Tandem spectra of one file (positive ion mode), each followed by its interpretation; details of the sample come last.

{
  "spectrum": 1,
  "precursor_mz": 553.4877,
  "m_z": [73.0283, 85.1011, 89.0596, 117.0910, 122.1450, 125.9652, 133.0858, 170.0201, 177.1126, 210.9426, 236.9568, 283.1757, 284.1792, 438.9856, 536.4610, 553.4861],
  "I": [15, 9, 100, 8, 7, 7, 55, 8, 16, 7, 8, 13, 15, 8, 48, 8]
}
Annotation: Tentatively CCCCCCCCCCCCCCCCCCOCCOCCOCCOCCOCCOCCO or a related isomer (C30H62O7, [M+NH4]+). Likely class: Organooxygen compounds. What was isolated is the M+1 isotope of that ion. Confidence 0.65. The spectrum may be mixed. Eluted at 4.3 min. Collision energy 35.

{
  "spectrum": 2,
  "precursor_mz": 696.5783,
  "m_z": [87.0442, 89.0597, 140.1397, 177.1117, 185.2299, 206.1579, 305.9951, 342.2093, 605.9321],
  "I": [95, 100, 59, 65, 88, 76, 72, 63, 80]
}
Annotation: Best ion formula, uncertain: C41H78NO7+. A better scan would help confirm this. Some main peaks are unassigned, so the spectrum may be mixed. Eluted at 4.2 min. Collision energy 35.

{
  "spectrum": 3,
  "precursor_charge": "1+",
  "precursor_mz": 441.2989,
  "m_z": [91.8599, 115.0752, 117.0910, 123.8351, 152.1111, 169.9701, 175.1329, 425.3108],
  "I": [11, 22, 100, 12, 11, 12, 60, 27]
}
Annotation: Best ion formula, uncertain: C26H42NaO4+. A better scan would help confirm this. Confidence 0.69. Eluted at 4.3 min. Collision energy 35.
Candidates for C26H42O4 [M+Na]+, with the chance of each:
Diisononyl phthalate, CC(C)CCCCCCOC(=O)c1ccccc1C(=O)OCCCCCCC(C)C (14%)
Bis(3,5,5-trimethylhexyl) phthalate, CC(CCOC(=O)c1ccccc1C(=O)OCCC(C)CC(C)(C)C)CC(C)(C)C (3%)
not listed (83%)
Peak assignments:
115.0752: C6H11O2+
117.0910: C6H13O2+
175.1329: C9H19O3+

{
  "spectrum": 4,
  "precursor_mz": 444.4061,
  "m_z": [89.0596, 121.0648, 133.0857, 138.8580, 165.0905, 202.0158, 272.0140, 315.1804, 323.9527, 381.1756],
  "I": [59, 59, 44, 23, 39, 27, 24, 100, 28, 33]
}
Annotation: Fragments with one fitting formula: 121.0648 C8H9O+, 89.0596 C4H9O2+. No confident formula. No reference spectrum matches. Eluted at 4.2 min. Collision energy 35.

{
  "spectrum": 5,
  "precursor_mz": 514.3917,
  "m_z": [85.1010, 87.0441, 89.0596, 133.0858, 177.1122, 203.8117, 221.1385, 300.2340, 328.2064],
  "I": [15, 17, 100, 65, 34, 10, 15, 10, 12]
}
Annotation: Fragments with one fitting formula: 89.0596 C4H9O2+, 87.0441 C4H7O2+, 85.1010 C6H13+. No confident formula. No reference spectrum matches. The spectrum may be mixed. Eluted at 4.3 min. Collision energy 35.

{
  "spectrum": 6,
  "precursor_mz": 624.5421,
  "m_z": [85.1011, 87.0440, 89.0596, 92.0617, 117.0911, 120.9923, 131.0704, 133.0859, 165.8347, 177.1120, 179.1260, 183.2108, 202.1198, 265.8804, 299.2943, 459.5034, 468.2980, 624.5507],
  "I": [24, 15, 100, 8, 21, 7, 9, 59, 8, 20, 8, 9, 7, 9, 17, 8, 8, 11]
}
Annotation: Ion C34H74NO8+, likely [M+NH4]+ of C34H70O8; structure open. Likely class: Organooxygen compounds. Confidence 0.88. The spectrum may be mixed. Eluted at 4.2 min. Collision energy 35.
Peak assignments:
85.1011: C6H13+
87.0440: C4H7O2+
117.0911: C6H13O2+
131.0704: C6H11O3+
183.2108: C13H27+
299.2943: C19H39O2+

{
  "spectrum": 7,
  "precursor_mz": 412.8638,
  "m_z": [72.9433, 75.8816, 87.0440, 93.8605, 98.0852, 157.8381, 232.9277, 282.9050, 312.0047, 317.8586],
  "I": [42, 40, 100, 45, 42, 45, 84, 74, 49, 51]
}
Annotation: Reads as inorganic or metal-containing ion. Confidence 0.65. Eluted at 4.2 min. Collision energy 35.

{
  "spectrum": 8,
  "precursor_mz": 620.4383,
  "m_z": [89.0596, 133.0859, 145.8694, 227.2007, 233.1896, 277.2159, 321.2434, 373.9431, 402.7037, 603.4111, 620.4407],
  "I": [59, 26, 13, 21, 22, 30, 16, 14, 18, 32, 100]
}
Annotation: Precursor loses NH3 to 603.4111. Fragments with one fitting formula: 89.0596 C4H9O2+. No confident formula. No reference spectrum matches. Eluted at 4.2 min. Collision energy 35.

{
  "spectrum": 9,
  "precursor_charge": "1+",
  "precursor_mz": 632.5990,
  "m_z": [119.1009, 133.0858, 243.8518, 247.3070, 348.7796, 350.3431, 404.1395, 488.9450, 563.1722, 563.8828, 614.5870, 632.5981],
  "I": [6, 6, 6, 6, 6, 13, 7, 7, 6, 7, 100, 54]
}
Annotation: Best ion formula, uncertain: C41H78NO3+. Confidence 0.72. Eluted at 4.2 min. Collision energy 35.
Peak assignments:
614.5870: C41H76NO2+ (loss of H2O)
632.5981: C41H78NO3+ (precursor)

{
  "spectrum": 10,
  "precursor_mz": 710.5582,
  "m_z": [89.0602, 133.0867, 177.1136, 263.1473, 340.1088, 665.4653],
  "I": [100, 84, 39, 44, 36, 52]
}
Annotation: Best ion formula, uncertain: C41H76NO8+. Confidence 0.72. Eluted at 4.2 min. Collision energy 35.
Candidates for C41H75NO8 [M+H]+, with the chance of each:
COCC(O)COCCOCCOCCOCCCNC(=O)OC1CCC2(C)C(CCC3C2CCC2(C)C(C(C)CCCC(C)C)CCC32)C1 (11%)
not listed (89%)

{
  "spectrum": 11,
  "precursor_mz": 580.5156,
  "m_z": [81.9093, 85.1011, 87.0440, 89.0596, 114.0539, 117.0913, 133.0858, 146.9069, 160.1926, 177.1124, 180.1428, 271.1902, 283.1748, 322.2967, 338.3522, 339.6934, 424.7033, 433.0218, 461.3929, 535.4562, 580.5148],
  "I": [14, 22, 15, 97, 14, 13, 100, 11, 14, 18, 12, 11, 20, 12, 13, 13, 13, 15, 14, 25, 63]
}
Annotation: Ion C32H70NO7+, likely [M+NH4]+ of C32H66O7; structure open. Confidence 0.79. The spectrum may be mixed. Eluted at 4.3 min. Collision energy 35.
Candidates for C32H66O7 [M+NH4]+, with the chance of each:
CCCCCCCCCCCCCCCCCCCCOCCOCCOCCOCCOCCOCCO (in silico) (16%)
CCCCCCCCCCCCCCCCCCOCCOCCOCCOCCOCCOCCOCC (3%)
not listed (81%)
Peak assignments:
85.1011: C6H13+
87.0440: C4H7O2+
117.0913: C6H13O2+
271.1902: C15H27O4+
283.1748: C12H27O7+
535.4562: C30H63O7+ (loss of C2H7N)
580.5148: C32H70NO7+ (precursor)

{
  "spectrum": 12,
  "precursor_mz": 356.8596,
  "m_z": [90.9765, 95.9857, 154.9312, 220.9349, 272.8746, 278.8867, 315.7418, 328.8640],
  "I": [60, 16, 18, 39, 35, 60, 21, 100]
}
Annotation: Reads as inorganic or metal-containing ion. Confidence 0.65. The spectrum may be mixed. Eluted at 4.2 min. Collision energy 35.

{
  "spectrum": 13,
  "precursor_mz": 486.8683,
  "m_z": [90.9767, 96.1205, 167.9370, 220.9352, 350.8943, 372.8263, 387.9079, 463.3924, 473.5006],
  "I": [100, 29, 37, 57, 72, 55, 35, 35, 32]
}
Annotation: Reads as inorganic or metal-containing ion. Confidence 0.65. The spectrum may be mixed. Eluted at 4.2 min. Collision energy 35.

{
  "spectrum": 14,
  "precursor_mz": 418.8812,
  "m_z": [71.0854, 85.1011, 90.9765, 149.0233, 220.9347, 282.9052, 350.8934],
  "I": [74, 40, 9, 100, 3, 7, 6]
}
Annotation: Fragments with one fitting formula: 85.1011 C6H13+, 71.0854 C5H11+. No confident formula. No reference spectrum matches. The spectrum may be mixed. Eluted at 4.2 min. Collision energy 35.

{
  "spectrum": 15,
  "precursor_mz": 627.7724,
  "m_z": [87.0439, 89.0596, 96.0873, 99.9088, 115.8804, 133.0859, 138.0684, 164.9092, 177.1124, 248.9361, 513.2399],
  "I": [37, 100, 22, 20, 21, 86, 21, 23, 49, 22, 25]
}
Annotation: Fragments with one fitting formula: 89.0596 C4H9O2+, 87.0439 C4H7O2+. No confident formula. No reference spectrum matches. The spectrum may be mixed. Eluted at 4.2 min. Collision energy 35.

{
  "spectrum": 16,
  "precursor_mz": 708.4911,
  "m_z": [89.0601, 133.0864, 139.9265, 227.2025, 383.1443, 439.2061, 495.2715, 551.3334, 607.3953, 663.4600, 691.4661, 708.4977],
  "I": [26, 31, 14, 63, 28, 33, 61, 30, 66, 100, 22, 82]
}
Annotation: Fragments with one fitting formula: 89.0601 C4H9O2+. No confident formula. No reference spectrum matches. Eluted at 4.3 min. Collision energy 35.

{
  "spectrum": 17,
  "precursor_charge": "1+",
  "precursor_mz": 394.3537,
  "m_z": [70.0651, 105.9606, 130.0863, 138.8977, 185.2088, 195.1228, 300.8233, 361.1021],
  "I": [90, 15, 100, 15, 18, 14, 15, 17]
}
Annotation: Fragments with one fitting formula: 130.0863 C6H12NO2+, 70.0651 C4H8N+. No confident formula. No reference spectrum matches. Eluted at 4.2 min. Collision energy 35.

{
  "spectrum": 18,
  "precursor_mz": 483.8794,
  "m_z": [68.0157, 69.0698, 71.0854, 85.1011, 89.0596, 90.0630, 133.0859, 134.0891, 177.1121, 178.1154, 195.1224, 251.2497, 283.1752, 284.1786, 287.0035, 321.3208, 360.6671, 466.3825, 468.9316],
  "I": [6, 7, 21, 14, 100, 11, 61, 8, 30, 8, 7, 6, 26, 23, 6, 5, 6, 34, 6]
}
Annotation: Fragments with one fitting formula: 89.0596 C4H9O2+, 85.1011 C6H13+, 71.0854 C5H11+, 69.0698 C5H9+. No confident formula. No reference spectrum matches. The spectrum may be mixed. Eluted at 4.2 min. Collision energy 35.

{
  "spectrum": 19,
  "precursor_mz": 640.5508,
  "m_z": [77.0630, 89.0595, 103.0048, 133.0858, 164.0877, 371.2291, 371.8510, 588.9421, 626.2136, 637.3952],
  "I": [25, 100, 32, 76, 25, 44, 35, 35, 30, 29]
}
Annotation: Fragments with one fitting formula: 89.0595 C4H9O2+. No confident formula. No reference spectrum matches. The spectrum may be mixed. Eluted at 4.3 min. Collision energy 35.

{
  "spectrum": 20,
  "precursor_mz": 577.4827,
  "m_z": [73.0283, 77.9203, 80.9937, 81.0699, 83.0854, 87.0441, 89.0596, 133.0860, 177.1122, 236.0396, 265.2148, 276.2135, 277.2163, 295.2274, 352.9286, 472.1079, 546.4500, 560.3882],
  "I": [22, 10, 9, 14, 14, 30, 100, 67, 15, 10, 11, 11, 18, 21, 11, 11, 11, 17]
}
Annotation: Fragments with one fitting formula: 89.0596 C4H9O2+, 87.0441 C4H7O2+, 83.0854 C6H11+, 81.0699 C6H9+, 73.0283 C3H5O2+. No confident formula. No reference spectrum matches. The spectrum may be mixed. Eluted at 4.3 min. Collision energy 35.

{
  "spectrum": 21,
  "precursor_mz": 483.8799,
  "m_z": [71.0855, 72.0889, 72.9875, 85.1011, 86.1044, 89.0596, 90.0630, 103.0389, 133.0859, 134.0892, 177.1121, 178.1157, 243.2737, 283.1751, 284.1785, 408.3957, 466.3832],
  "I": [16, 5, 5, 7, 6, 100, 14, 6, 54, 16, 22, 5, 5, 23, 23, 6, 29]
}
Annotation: Fragments with one fitting formula: 103.0389 C4H7O3+, 89.0596 C4H9O2+, 85.1011 C6H13+, 71.0855 C5H11+. No confident formula. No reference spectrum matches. The spectrum may be mixed. Eluted at 4.3 min. Collision energy 35.

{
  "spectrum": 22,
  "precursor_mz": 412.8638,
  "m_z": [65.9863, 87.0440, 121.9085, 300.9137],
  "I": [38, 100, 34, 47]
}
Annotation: Reads as inorganic or metal-containing ion. Confidence 0.65. Eluted at 4.3 min. Collision energy 35.

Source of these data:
Organism: Homo sapiens
Acquired on: Obitrap ID-X Tribrid
Clinical group: deceased body donor
Material: tibial bone
Decomposition stage: Fresh
Time: 2-10 days (fresh, pre-placement)
Method: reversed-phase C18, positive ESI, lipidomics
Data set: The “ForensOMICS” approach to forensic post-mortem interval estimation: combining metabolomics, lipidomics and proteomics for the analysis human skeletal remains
